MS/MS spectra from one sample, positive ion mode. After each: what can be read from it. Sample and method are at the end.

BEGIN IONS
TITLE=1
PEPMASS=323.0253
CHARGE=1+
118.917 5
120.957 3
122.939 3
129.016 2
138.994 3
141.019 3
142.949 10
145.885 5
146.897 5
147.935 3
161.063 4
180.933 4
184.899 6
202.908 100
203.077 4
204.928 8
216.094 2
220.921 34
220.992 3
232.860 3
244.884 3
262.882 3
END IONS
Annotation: Likely inorganic or metal-containing ion. Observed at 3.6 min.

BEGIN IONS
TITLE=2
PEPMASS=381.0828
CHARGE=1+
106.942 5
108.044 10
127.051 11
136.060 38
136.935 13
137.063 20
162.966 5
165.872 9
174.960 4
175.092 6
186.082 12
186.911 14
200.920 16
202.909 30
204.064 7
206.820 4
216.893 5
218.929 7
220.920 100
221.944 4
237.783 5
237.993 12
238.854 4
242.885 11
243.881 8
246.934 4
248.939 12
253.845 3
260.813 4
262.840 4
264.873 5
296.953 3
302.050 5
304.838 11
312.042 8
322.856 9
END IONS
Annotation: Likely inorganic or metal-containing ion. Observed at 3.7 min.

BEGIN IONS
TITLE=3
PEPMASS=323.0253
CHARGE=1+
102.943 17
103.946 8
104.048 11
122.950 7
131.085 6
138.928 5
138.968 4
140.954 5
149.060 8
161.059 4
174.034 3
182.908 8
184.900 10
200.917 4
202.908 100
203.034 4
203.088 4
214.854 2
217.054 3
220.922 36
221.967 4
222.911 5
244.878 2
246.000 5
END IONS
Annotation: Likely inorganic or metal-containing ion. Observed at 3.7 min.

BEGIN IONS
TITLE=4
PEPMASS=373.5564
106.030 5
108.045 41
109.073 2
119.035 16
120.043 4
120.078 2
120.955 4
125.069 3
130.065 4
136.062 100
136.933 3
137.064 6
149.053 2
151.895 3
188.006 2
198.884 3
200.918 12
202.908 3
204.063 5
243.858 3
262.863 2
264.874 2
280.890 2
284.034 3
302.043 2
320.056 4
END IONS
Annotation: Small ions: 136.062 C5H6N5+, 108.045 C6H6NO+. Commonly read as 136.062 (protonated adenine), though other structures fit. No formula scored well. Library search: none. Observed at 3.7 min.

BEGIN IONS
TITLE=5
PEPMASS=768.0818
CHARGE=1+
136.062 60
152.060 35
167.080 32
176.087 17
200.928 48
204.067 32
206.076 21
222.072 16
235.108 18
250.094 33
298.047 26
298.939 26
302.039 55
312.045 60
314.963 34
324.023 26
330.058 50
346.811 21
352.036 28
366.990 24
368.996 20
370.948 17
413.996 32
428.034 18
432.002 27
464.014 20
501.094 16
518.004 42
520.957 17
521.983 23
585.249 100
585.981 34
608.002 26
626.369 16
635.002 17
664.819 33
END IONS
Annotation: Small ions: 136.062 C5H6N5+. Commonly read as 136.062 (protonated adenine), though other structures fit. No formula scored well. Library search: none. Observed at 3.9 min.

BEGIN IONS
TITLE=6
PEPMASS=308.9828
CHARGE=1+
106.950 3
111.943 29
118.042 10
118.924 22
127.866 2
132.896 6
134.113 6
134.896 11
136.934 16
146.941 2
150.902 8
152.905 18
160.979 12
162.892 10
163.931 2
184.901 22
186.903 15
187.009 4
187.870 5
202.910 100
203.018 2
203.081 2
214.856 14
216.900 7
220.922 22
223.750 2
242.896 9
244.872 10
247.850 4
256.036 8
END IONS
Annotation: Likely inorganic or metal-containing ion. Observed at 3.9 min.

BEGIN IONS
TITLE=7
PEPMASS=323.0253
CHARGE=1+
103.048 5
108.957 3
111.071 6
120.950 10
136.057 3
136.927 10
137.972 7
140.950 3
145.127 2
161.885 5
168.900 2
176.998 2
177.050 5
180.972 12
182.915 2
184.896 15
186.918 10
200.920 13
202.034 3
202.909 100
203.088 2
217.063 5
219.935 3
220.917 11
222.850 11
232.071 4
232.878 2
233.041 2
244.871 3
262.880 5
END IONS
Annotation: Likely inorganic or metal-containing ion. Observed at 4.0 min.

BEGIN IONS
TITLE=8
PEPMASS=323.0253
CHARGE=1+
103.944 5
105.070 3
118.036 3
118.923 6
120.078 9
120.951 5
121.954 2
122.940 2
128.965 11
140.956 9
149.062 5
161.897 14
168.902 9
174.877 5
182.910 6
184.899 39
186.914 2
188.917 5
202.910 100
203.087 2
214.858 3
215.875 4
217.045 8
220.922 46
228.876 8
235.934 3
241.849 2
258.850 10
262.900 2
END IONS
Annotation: Likely inorganic or metal-containing ion. Observed at 4.1 min.

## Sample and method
Listed for the study as a whole: Human, Rat, Mouse, Monkey
Acquired on: 6530 QTOF/MS
This injection: material: liver microsomes; time: 4 h
Data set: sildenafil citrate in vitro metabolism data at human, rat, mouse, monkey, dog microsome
